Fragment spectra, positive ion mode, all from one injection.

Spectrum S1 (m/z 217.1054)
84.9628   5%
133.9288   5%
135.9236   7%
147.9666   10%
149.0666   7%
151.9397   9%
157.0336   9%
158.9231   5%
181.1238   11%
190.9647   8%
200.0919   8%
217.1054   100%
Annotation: Best ion formula, uncertain: C9H14N4NaO+. This scan alone may not settle the call. Elutes at 2.7 min.

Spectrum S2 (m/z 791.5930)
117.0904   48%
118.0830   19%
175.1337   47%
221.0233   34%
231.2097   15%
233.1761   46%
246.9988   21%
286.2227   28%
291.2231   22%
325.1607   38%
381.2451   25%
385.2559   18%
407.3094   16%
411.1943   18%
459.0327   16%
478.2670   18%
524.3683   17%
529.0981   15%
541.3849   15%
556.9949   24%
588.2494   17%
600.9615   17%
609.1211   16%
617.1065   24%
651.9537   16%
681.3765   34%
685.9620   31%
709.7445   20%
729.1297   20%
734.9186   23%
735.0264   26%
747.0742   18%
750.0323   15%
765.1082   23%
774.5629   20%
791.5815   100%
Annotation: Best ion formula, uncertain: C42H84N2O9P+. This scan alone may not settle the call. Elutes at 5.9 min.

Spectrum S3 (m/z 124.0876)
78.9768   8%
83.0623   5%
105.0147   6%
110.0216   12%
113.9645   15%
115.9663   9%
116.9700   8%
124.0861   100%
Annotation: Best ion formula, uncertain: C6H10N3+. This scan alone may not settle the call. Elutes at 4.4 min.

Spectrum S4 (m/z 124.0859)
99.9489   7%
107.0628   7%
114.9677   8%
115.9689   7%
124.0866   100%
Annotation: Best ion formula, uncertain: C6H10N3+. May be an in-source fragment. Elutes at 3.4 min.

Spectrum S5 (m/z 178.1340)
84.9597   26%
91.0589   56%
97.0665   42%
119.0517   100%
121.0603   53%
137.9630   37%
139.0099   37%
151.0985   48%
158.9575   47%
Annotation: Best ion formula, uncertain: C10H16N3+. This scan alone may not settle the call. Elutes at 1.8 min.

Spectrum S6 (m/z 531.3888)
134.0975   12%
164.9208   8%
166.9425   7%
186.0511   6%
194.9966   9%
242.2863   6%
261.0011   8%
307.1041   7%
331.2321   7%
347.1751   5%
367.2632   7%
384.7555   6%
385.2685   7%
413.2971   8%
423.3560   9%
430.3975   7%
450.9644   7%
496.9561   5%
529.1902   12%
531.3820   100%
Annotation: Best ion formula, uncertain: C27H56NaO8+. This ion alone may not settle the call. Elutes at 6.7 min.

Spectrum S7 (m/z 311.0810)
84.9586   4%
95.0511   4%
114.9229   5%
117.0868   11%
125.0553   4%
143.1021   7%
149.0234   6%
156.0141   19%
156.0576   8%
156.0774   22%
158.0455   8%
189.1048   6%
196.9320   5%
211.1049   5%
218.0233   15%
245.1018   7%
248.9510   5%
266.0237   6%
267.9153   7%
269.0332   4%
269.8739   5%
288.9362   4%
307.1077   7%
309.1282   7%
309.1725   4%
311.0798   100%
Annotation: [M+H]+ of C12H14N4O4S; best candidate, uncertain: Sulfadimethoxine, COc1cc(NS(=O)(=O)c2ccc(N)cc2)nc(OC)n1. Elutes at 3.6 min.

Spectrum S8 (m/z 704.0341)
80.9467   9% (HOS2+)
84.0526   4%
84.0801   4%
166.0757   6%
250.9758   6%
288.9816   4%
328.8256   3%
340.2358   3%
343.4180   3%
348.9442   3%
351.9642   5%
354.9394   4%
355.9242   3%
424.1779   6%
475.9890   4%
478.4566   3%
481.8846   4%
517.9915   3%
576.7809   5%
584.8256   3%
597.8334   7%
602.0164   13%
640.9843   5%
642.7021   4%
644.0141   100% (C23H19BrN9O5S2+ (loss of C2H4O2))
644.9644   6%
645.0186   15%
646.0192   4%
657.9695   4%
659.9883   3%
676.6827   3%
685.9914   5%
Annotation: Best ion formula, uncertain: C25H23BrN9O7S2+. Elutes at 1.5 min.

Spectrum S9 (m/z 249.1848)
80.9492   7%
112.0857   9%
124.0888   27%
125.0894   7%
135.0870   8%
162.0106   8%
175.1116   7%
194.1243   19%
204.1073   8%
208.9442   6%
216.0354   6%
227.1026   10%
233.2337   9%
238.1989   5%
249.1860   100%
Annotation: Best ion formula, uncertain: C16H25O2+. This scan alone may not settle the call. Elutes at 6.0 min.

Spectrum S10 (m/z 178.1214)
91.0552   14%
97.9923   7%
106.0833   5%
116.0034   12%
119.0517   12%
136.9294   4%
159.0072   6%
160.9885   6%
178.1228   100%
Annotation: Composition C11H16NO+; not identified further. This scan alone may not settle the call. Elutes at 4.1 min.

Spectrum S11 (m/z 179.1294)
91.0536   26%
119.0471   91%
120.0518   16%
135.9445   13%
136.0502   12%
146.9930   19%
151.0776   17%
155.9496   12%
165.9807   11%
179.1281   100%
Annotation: Tentative formulas, best first: C9H15N4+ 0.10. Elutes at 1.8 min.

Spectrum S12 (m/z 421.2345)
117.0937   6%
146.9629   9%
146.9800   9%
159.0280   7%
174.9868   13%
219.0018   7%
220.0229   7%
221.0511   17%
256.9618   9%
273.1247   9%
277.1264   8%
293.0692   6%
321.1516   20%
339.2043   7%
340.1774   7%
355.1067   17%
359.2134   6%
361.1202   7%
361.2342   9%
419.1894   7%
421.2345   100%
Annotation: Best ion formula, uncertain: C18H39NaO7P+. Elutes at 6.2 min.

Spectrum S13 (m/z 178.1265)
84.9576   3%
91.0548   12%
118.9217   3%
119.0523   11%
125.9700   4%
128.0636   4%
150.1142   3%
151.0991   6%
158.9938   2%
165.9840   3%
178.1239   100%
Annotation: Precursor loses C3H9N to 119.0523. Elutes at 3.6 min.

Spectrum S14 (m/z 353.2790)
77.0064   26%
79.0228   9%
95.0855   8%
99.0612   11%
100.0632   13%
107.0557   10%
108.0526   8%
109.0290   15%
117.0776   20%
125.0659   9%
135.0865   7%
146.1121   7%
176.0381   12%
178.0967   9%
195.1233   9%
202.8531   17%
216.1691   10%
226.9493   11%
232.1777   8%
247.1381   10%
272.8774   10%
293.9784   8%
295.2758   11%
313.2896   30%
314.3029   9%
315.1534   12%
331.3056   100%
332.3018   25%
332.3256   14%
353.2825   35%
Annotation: Low-mass fragments fit 109.0290 C6H5O2+, 95.0855 C7H11+. Elutes at 6.7 min.

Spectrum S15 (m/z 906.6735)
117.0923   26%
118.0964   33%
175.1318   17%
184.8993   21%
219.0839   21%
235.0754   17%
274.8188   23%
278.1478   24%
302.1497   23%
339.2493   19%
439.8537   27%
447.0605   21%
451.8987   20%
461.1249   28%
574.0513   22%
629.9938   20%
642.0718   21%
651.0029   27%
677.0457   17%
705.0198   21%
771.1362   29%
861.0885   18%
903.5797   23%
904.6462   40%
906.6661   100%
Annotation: Best ion formula, uncertain: C45H96NO16+. This scan alone may not settle the call. Some main peaks are unassigned, so the spectrum may be mixed. Elutes at 6.4 min.

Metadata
Acquired on: maXis
Study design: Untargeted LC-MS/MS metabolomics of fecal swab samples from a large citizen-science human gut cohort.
Run type: blank
Title: AmericanGut3K dataset
Accession: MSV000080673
